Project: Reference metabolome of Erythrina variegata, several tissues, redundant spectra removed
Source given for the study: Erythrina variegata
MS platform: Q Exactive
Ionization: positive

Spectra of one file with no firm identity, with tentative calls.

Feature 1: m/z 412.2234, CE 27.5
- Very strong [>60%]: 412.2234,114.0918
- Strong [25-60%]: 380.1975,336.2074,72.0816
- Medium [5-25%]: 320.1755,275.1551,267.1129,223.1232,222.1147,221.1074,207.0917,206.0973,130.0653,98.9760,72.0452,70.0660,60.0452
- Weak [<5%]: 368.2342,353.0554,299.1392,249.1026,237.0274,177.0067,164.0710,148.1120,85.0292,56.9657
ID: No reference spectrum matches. No confident formula. Neutral losses: CH4O to 380.1975. By mass alone: 130.0653 C9H8N+, 114.0918 C6H12NO+. Often a marker: 130.0653 (indole methylene); isomers are possible.

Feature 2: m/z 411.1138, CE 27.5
- Very strong [>60%]: 127.0393 [C6H7O3+],105.0188 [C3H5O4+],85.0291 [C4H5O2+]
- Strong [25-60%]: 109.0289 [C6H5O2+],97.0291 [C5H5O2+],87.0084 [C3H3O3+],81.0342 [C5H5O+],69.0343 [C4H5O+]
- Medium [5-25%]: 313.1647,231.0499 [C9H11O7+],175.0757 [C11H11O2+],159.0293 [C6H7O5+],145.0496 [C6H9O4+],137.0600 [C8H9O2+],99.0443 [C5H7O2+],98.9758,97.0655 [C6H9O+],91.0551 [C7H7+],81.0705 [C6H9+],73.0292 [C3H5O2+],61.0292 [C2H5O2+],58.0660,57.0343 [C3H5O+],55.0187 [C3H3O+]
- Weak [<5%]: 103.0394 [C4H7O3+],71.0498,67.0551 [C5H7+],53.0395 [C4H5+]
ID: Ion formula probably C15H23O13+. Confidence 0.80.
Candidates for C15H24O14 [M+H-H2O]+, with the chance of each: 0.11 O=C(O)CC(=O)OCC1OC(OC2C(CO)OC(O)C(O)C2O)C(O)C(O)C1O (in silico); 0.06 O=C(O)CC(=O)OCC1OC(OCC2OC(O)C(O)C(O)C2O)C(O)C(O)C1O (in silico); 0.83 not listed

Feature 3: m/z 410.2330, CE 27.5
- Very strong [>60%]: 410.2330 [C25H32NO4+ precursor]
- Medium [5-25%]: 296.1047 [C18H16O4+•],280.1093 [C18H16O3+•],267.1017 [C17H15O3+],216.1021 [C13H14NO2+]
- Weak [<5%]: 311.1272 [C19H19O4+ (loss of C6H13N)],285.1119 [C17H17O4+],284.1049 [C17H16O4+•],282.1248 [C18H18O3+•],281.1176 [C18H17O3+],281.0816 [C17H13O4+],279.1020 [C18H15O3+],271.0967 [C16H15O4+],265.0858 [C17H13O3+],258.1486 [C16H20NO2+],253.0859 [C16H13O3+],251.1073 [C17H15O2+],250.0999 [C17H14O2+•],239.1068 [C16H15O2+],237.0909 [C16H13O2+],235.0751 [C16H11O2+],230.1181 [C14H16NO2+],225.0905 [C15H13O2+],211.0756 [C14H11O2+],151.0755 [C9H11O2+],143.0493 [C10H7O+],112.1124 [C7H14N+],70.0660 [C4H8N+]
ID: Ion C25H32NO4+, likely [M+H]+ of C25H31NO4; structure open. Confidence 0.75.
Candidates for C25H31NO4 [M+H]+, with the chance of each: 0.38 COc1cc2c(cc1OC)-c1c(OC)c(OC)cc3c1C(C2)N(CC=C(C)C)CC3; 0.06 COc1cc2c(cc1OC)C1c3cc(OC)c(OC)cc3C(C2)N(CC2CC2)C1C; 0.56 not listed

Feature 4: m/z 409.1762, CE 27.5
- Very strong [>60%]: 377.1503 [C22H21N2O4+ (loss of CH4O)],359.1393 [C22H19N2O3+ (loss of CH6O2)],315.1494 [C21H19N2O+ (loss of C2H6O4)]
- Strong [25-60%]: 409.1743 [C23H25N2O5+ precursor],313.1337 [C21H17N2O+ (loss of C2H8O4)],285.1384 [C20H17N2+]
- Medium [5-25%]: 300.1255,287.1541 [C20H19N2+],287.1180 [C19H15N2O+],285.1027,271.1229 [C19H15N2+],262.1439 [C15H20NO3+],259.1240 [C18H15N2+]
- Weak [<5%]: 331.1440 [C21H19N2O2+ (loss of C2H6O3)],325.0710,314.1404 [C18H20NO4+ (loss of C5H5NO)],297.1395 [C21H17N2+],286.1460,286.1112,272.1324,272.1072,268.1117,256.1121 [C19H14N+],244.1122 [C18H14N+],147.0446,137.0599,85.0289 [C4H5O2+],69.0344
ID: Ion C23H25N2O5+, likely [M+H]+ of C23H24N2O5; structure open. Confidence 0.83.
Candidates for C23H24N2O5 [M+H]+, with the chance of each: 0.18 COCc1c(C(CCCO)CC(=O)O)cc2n(c1=O)Cc1cc3ccccc3nc1-2; 0.82 not listed

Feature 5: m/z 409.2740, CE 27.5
- Very strong [>60%]: 221.1535 [C14H21O2+],119.0858 [C9H11+],105.0704 [C8H9+]
- Strong [25-60%]: 409.2732 [C27H37O3+ precursor],165.0911 [C10H13O2+],147.1169 [C11H15+],145.1011 [C11H13+],131.0857 [C10H11+],107.0861 [C8H11+],95.0861 [C7H11+],95.0498 [C6H7O+],93.0705 [C7H9+],91.0549 [C7H7+],81.0706 [C6H9+]
- Medium [5-25%]: 175.1122 [C12H15O+],159.1171 [C12H15+],157.1012 [C12H13+],151.0754 [C9H11O2+],147.0808 [C10H11O+],143.0858 [C11H11+],133.1013 [C10H13+],123.0808 [C8H11O+],121.1014 [C9H13+],121.0650 [C8H9O+],117.0700 [C9H9+],79.0549 [C6H7+],67.0551 [C5H7+],55.0552 [C4H7+]
ID: Ion C27H37O3+, likely [M+H]+ of C27H36O3; structure open. Confidence 0.81.
Candidates for C27H36O3 [M+H]+, with the chance of each: 0.23 Apo-10'-violaxanthal, CC(C=CC=O)=CC=CC=C(C)C=CC=C(C)C=CC12OC1(C)CC(O)CC2(C)C; 0.05 CC(C=CC=O)=CC=CC=C(C)C=CC=C(C)C1C=C2C(C)(C)CC(O)CC2(C)O1 (in silico); 0.03 CC(=O)CCCC(C)(C)C(=O)C=CC(C)=CC=CC(C)=CC=CC=C(C)C=CC=O; 0.69 not listed

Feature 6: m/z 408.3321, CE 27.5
- Very strong [>60%]: 169.0263,113.0002,85.1019 [C6H13+],71.0864 [C5H11+],57.0708 [C4H9+]
- Strong [25-60%]: 73.0292 [C3H5O2+]
- Medium [5-25%]: 213.2211 [C14H29O+],199.2056 [C13H27O+],170.0297,155.1794 [C11H23+],99.1175 [C7H15+],89.0604,59.0500 [C3H7O+]
- Weak [<5%]: 363.3105 [C20H43O5+ (loss of CH3NO)],257.2482 [C16H33O2+],179.0913,151.0971,141.1635,133.0860,117.0911,114.0038,113.1329 [C8H17+],97.1019,95.0861,87.0446,69.9566,57.0344,55.0550
ID: Ion C21H46NO6+, likely [M+NH4]+ of C21H42O6; structure open. Confidence 0.82.
Candidates for C21H42O6 [M+NH4]+, with the chance of each: 0.15 2-[2-[2-(2-dodecoxyethoxy)ethoxy]ethoxy]ethyl formate, CCCCCCCCCCCCOCCOCCOCCOCCOC=O; 0.85 not listed

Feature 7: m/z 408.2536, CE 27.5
- Very strong [>60%]: 408.2529 [C26H34NO3+ precursor]
- Strong [25-60%]: 137.0599 [C8H9O2+],97.0654 [C6H9O+]
- Medium [5-25%]: 233.1175 [C14H17O3+],189.0912 [C12H13O2+],147.0442 [C9H7O2+],119.0495 [C8H7O+],91.0549 [C7H7+],79.0550 [C6H7+],69.0707 [C5H9+]
- Weak [<5%]: 149.0595,147.1169,135.1171,135.0441,133.1012,123.1175,121.1015,119.0858,109.1016 [C8H13+],107.0858 [C8H11+],105.0702,96.0895,95.0861 [C7H11+],93.0704,81.0706 [C6H9+],67.0551 [C5H7+],55.0552,55.0187
ID: Ion formula probably C26H34NO3+. Confidence 0.65.

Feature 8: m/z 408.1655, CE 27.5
- Very strong [>60%]: 408.1655 [C20H26NO8+ precursor]
- Medium [5-25%]: 173.0599 [C11H9O2+],167.0705 [C9H11O3+],164.0708 [C9H10NO2+],146.0603 [C9H8NO+],139.0755 [C8H11O2+],95.0134 [C5H3O2+],85.0291 [C4H5O2+],69.0343 [C4H5O+]
- Weak [<5%]: 232.1333 [C14H18NO2+],217.1223 [C14H17O2+],216.1149 [C14H16O2+•],215.1066 [C14H15O2+],187.0753 [C12H11O2+],180.1023 [C10H14NO2+],175.0754 [C11H11O2+],163.0756 [C10H11O2+],163.0628 [C9H9NO2+•],162.0677 [C10H10O2+•],161.0601 [C10H9O2+],149.0598 [C9H9O2+],147.0441 [C9H7O2+],145.0646 [C10H9O+],137.0597 [C8H9O2+],118.0657 [C8H8N+],117.0703 [C9H9+],99.0445 [C5H7O2+],83.0499 [C5H7O+]
ID: Ion formula probably C20H26NO8+. Confidence 0.63.

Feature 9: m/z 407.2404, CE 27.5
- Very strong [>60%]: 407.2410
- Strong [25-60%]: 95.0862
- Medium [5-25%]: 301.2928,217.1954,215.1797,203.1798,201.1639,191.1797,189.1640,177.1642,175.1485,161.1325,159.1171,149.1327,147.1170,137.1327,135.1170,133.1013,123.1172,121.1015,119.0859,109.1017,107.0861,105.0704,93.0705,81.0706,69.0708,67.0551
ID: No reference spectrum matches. No confident formula. By mass alone: 161.1325 C12H17+, 159.1171 C12H15+, 149.1327 C11H17+, 147.1170 C11H15+, 137.1327 C10H17+, 135.1170 C10H15+, 133.1013 C10H13+, 123.1172 C9H15+, 121.1015 C9H13+, 119.0859 C9H11+, 109.1017 C8H13+, 107.0861 C8H11+, 105.0704 C8H9+, 95.0862 C7H11+, 93.0705 C7H9+, 81.0706 C6H9+.

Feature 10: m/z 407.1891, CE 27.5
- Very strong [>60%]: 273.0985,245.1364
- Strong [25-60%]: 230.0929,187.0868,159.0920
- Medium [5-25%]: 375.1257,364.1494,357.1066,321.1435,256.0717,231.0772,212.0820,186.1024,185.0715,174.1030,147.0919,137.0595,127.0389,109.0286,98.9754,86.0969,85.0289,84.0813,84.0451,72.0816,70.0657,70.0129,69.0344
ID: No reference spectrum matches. No confident formula. Neutral losses: C6H10O5 to 245.1364. By mass alone: 174.1030 C10H12N3+, 159.0920 C10H11N2+, 147.0919 C9H11N2+, 127.0389 C6H7O3+, 109.0286 C6H5O2+, 86.0969 C5H12N+, 85.0289 C4H5O2+, 84.0813 C5H10N+, 84.0451 C4H6NO+, 70.0657 C4H8N+. Often a marker: 159.0920 (tryptophan immonium); isomers are possible.

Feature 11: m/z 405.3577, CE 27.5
- Very strong [>60%]: 85.1019 [C6H13+],71.0864 [C5H11+],57.0708 [C4H9+]
- Strong [25-60%]: 59.0501 [C3H7O+]
- Medium [5-25%]: 213.2211 [C14H29O+],117.0914 [C6H13O2+],99.1173 [C7H15+]
- Weak [<5%]: 271.2625 [C17H35O2+],155.1798 [C11H23+],113.1329,97.1016,83.0862,70.0369,69.0706,57.0343,55.0551
ID: Ion formula probably C23H49O5+. Confidence 0.81.

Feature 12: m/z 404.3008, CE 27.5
- Very strong [>60%]: 351.2527 [C21H35O4+ (loss of 2 H2O + NH3)],269.1747,93.0704 [C7H9+],81.0706 [C6H9+],67.0550 [C5H7+]
- Strong [25-60%]: 277.2160 [C18H29O2+],107.0859 [C8H11+],99.0812 [C6H11O+],95.0861 [C7H11+],91.0549 [C7H7+],79.0549 [C6H7+],71.0863 [C5H11+],69.0707 [C5H9+],55.0551 [C4H7+]
- Medium [5-25%]: 227.1277,177.1277 [C12H17O+],173.1175 [C9H17O3+],159.1170 [C12H15+],151.1120 [C10H15O+],149.1328 [C11H17+],133.1012 [C10H13+],121.1011 [C9H13+],119.0862 [C9H11+],109.1013 [C8H13+],105.0702 [C8H9+],97.1019 [C7H13+],83.0862 [C6H11+],57.0345 [C3H5O+]
ID: Ion C21H42NO6+, likely [M+NH4]+ of C21H38O6; structure open. Confidence 0.96.

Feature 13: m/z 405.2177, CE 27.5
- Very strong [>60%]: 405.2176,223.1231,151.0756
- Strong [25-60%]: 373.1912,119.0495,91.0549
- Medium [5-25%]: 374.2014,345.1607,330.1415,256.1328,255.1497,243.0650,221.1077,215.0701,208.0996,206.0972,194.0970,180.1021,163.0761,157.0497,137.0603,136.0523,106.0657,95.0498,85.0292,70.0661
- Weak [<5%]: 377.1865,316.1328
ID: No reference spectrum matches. Tentative formulas, best first: C25H29N2O3+ (score 0.71, explains 83%). The first would be C25H28N2O3 as [M+H]+. If C25H29N2O3+: main product ions: 377.1865 C23H25N2O3+, 373.1912 C24H25N2O2+, 345.1607 C22H21N2O2+, 316.1328 C21H18NO2+, 256.1328 C16H18NO2+, 255.1497 C16H19N2O+, 223.1231 C15H15N2+, 221.1077 C15H13N2+, 215.0701 C13H11O3+, 206.0972 C15H12N+, 194.0970 C14H12N+, 180.1021 C10H14NO2+, 163.0761 C10H11O2+, 151.0756 C9H11O2+, 137.0603 C8H9O2+, 119.0495 C8H7O+, 106.0657 C7H8N+, 95.0498 C6H7O+, 91.0549 C7H7+, 85.0292 C4H5O2+, 70.0661 C4H8N+. Neutral losses: CH4O to 373.1912.

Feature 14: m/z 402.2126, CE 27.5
- Very strong [>60%]: 88.1127 [C5H14N+]
- Strong [25-60%]: 137.0598 [C8H9O2+]
- Medium [5-25%]: 154.0864 [C8H12NO2+],91.0549 [C7H7+],71.0864 [C5H11+]
- Weak [<5%]: 193.0315,127.0394,119.0494,98.9759,85.0291,81.0343,69.0344
ID: Ion formula probably C19H32NO8+. Confidence 0.61.

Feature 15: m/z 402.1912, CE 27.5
- Very strong [>60%]: 402.1914 [C22H28NO6+ precursor]
- Medium [5-25%]: 342.1702 [C20H24NO4+ (loss of C2H4O2)],298.1199 [C18H18O4+•],284.1038 [C17H16O4+•],282.1254 [C18H18O3+•],281.1173 [C18H17O3+],267.1017 [C17H15O3+],250.1061,151.0753 [C9H11O2+]
- Weak [<5%]: 348.7014,313.1437 [C19H21O4+ (loss of C3H7NO2)],283.0964 [C17H15O4+],269.1162,269.0824,266.0945 [C17H14O3+•],255.1019 [C16H15O3+],253.1230 [C17H17O2+],239.1067 [C16H15O2+],238.0981,237.0909 [C16H13O2+],235.0752,223.0754 [C15H11O2+],222.1037 [C16H14O+•],175.0757 [C11H11O2+],143.0494 [C10H7O+],137.0597 [C8H9O2+],102.0555 [C4H8NO2+],56.0504 [C3H6N+]
ID: Ion C22H28NO6+, likely [M+H]+ of C22H27NO6; structure open. Confidence 0.76.

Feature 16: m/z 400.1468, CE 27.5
- Very strong [>60%]: 136.0619 [C5H6N5+]
- Medium [5-25%]: 268.1043 [C10H14N5O4+]
- Weak [<5%]: 400.1457 [C15H22N5O8+ precursor],97.0290,69.0344
ID: Tentatively Nc1ncnc2c1ncn2C1OC(COC2OC(CO)C(O)C2O)C(O)C1O or a related isomer (C15H21N5O8, [M+H]+). Likely class: Purine nucleosides. Confidence 0.51.
Candidates for C15H21N5O8 [M+H]+, with the chance of each: 0.34 Nc1ncnc2c1ncn2C1OC(COC2OC(CO)C(O)C2O)C(O)C1O; 0.18 Nc1ncnc2c1ncn2C1OC(CO)C(OC2OC(CO)C(O)C2O)C1O; 0.11 Nc1ncnc2c1ncn2C1OC(CO)C(O)C1OC1OC(CO)C(O)C1O; 0.04 Nc1ncnc2c1ncn2C1OC(COC2OCC(O)C(O)C2O)C(O)C1O; 0.04 OCC1OC(Nc2ncnc3c2ncn3C2OC(CO)C(O)C2O)C(O)C1O; 0.29 not listed

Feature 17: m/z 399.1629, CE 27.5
- Very strong [>60%]: 399.1630 [C17H28NaO9+ precursor]
- Medium [5-25%]: 355.1731 [C16H28NaO7+ (loss of CO2)]
- Weak [<5%]: 343.7889,337.1614,331.1633,313.1625 [C14H26NaO6+ (loss of C3H2O3)],287.0399,271.0436 [C9H12NaO8+],261.8384,227.0529,200.0387,148.8352,119.0192,101.0091,81.0346,69.0706 [C5H9+]
ID: Ion formula probably C17H28NaO9+. Confidence 0.58.

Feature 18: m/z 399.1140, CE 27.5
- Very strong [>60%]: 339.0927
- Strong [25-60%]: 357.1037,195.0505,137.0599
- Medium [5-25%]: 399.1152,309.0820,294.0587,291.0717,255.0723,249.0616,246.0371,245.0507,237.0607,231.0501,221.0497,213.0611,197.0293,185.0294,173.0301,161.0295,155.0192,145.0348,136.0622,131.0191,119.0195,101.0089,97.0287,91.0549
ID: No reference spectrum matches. No confident formula. Neutral losses: C2H2O to 357.1037, C2H4O2 to 339.0927. By mass alone: 136.0622 C5H6N5+, 97.0287 C5H5O2+, 91.0549 C7H7+.

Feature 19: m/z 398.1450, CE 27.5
- Very strong [>60%]: 119.0342 [C4H7O4+],101.0239 [C4H5O3+]
- Strong [25-60%]: 136.0759 [C8H10NO+],127.0393 [C6H7O3+],109.0288 [C6H5O2+],97.0290 [C5H5O2+],85.0291 [C4H5O2+]
- Medium [5-25%]: 245.0659 [C10H13O7+],178.0864 [C10H12NO2+],173.0447 [C7H9O5+],145.0497 [C6H9O4+],131.0339 [C5H7O4+],119.0732,99.0446 [C5H7O2+],91.0548 [C7H7+],81.0342 [C5H5O+],69.0343 [C4H5O+],57.0344 [C3H5O+],53.0394 [C4H5+]
- Weak [<5%]: 227.0559,137.0599,97.0652,87.0083,73.0290,71.0499,69.9249,68.9978,58.0296
ID: Ion formula probably C18H24NO9+. Confidence 0.59.
Candidates for C18H23NO9 [M+H]+, with the chance of each: 0.05 CC(=O)OC1C(ON(C(C)=O)c2ccccc2)OC(CO)C(O)C1OC(C)=O; 0.04 CC(=O)OCC1OC(ON(C(C)=O)c2ccccc2)C(O)C(O)C1OC(C)=O; 0.04 CC(=O)OCC1OC(ON(C(C)=O)c2ccccc2)C(O)C(OC(C)=O)C1O; 0.03 CC(=O)OC1C(CO)OC(ON(C(C)=O)c2ccccc2)C(OC(C)=O)C1O; 0.84 not listed
